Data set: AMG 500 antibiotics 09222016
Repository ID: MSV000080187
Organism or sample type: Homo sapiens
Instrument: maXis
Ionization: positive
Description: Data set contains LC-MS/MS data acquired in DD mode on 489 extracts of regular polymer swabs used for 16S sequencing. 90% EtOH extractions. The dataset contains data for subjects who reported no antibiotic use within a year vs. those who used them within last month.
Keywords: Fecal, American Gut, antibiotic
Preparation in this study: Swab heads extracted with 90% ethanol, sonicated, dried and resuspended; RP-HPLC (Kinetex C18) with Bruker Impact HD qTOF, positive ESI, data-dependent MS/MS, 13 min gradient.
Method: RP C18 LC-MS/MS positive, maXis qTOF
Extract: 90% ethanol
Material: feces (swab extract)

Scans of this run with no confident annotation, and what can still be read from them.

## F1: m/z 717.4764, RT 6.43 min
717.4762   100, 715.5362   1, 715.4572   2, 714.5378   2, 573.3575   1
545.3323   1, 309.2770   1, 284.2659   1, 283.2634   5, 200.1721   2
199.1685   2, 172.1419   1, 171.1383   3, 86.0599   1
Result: Ion formula C36H70NaO12+; adduct and structure open. This scan alone may not settle the call.

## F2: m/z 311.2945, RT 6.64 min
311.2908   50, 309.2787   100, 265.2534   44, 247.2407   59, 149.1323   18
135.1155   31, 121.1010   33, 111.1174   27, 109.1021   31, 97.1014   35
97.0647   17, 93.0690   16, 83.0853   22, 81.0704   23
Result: Ion formula C20H39O2+; adduct and structure open.
Peak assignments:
m/z 311.2908 C20H39O2+ precursor
m/z 265.2534 C18H33O+ loss of C2H6O
m/z 149.1323 C11H17+
m/z 121.1010 C9H13+
m/z 111.1174 C8H15+
m/z 109.1021 C8H13+
m/z 97.1014 C7H13+
m/z 97.0647 C6H9O+
m/z 93.0690 C7H9+
m/z 83.0853 C6H11+
m/z 81.0704 C6H9+

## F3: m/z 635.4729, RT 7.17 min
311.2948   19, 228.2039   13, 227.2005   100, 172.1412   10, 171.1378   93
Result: Tentatively CCCCCCCCCCCC(=O)OCCOCCOCCOCCOCCOCCOCCOC(=O)CCCCCCC or a related isomer (C34H66O10, [M+H]+).
Peak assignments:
m/z 311.2948 C20H39O2+
m/z 227.2005 C14H27O2+
m/z 171.1378 C10H19O2+
Chance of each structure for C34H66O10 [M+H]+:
0.69 CCCCCCCCCCCC(=O)OCCOCCOCCOCCOCCOCCOCCOC(=O)CCCCCCC
0.31 not listed

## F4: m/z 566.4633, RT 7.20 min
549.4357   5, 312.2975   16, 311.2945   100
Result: [M+NH4]+ of C30H60O8; probably CCCCCCCCCCCCCCCCCC(=O)OCCOCCOCCOCCOCCOCCO or a near isomer.
Peak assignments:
m/z 549.4357 C30H61O8+ loss of NH3
m/z 311.2945 C20H39O2+
Chance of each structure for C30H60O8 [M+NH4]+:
0.72 CCCCCCCCCCCCCCCCCC(=O)OCCOCCOCCOCCOCCOCCO
0.28 not listed

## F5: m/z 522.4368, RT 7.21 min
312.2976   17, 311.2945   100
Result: Ion formula C28H60NO7+; adduct and structure open. Some main peaks are unassigned, so the spectrum may be mixed.

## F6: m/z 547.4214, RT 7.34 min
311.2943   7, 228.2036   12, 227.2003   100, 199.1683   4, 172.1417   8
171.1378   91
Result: Tentatively CCCCCCCCCCCC(=O)OCCOCCOCCOCCOCCOC(=O)CCCCCCC or a related isomer (C30H58O8, [M+H]+).
Peak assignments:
m/z 311.2943 C20H39O2+
m/z 227.2003 C14H27O2+
m/z 199.1683 C12H23O2+
m/z 171.1378 C10H19O2+
Chance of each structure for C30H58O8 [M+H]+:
0.70 CCCCCCCCCCCC(=O)OCCOCCOCCOCCOCCOC(=O)CCCCCCC
0.08 CCCCCCCCCCCC(=O)OCCOCCOCCOCCOCCOC(=O)C(CC)CCCC
0.22 not listed

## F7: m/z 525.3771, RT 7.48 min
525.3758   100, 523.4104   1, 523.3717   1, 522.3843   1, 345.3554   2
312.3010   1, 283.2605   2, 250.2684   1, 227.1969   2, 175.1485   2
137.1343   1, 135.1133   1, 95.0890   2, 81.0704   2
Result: Small ions: 135.1133 C5H15N2O2+, 81.0704 C6H9+. Formula: undetermined. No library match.

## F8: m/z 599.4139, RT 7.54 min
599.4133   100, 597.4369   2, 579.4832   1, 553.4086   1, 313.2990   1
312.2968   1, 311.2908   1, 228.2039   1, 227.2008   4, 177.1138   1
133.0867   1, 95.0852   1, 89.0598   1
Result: Best ion formula, uncertain: C33H59O9+. This scan alone may not settle the call.
Peak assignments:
m/z 599.4133 C33H59O9+ precursor
m/z 553.4086 C32H57O7+ loss of CH2O2
m/z 227.2008 C14H27O2+
m/z 95.0852 C7H11+
Chance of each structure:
0.12 CCCCCCCCCCCC(=O)OCCOCCOCCOCCOCCOCCOCCOCc1ccccc1 as [M+H]+
0.04 Nonoxynol-9, CCCCCCCCCc1ccc(OCCOCCOCCOCCOCCOCCOCCOCCOCCO)cc1 as [M+H-H2O]+
0.84 not listed
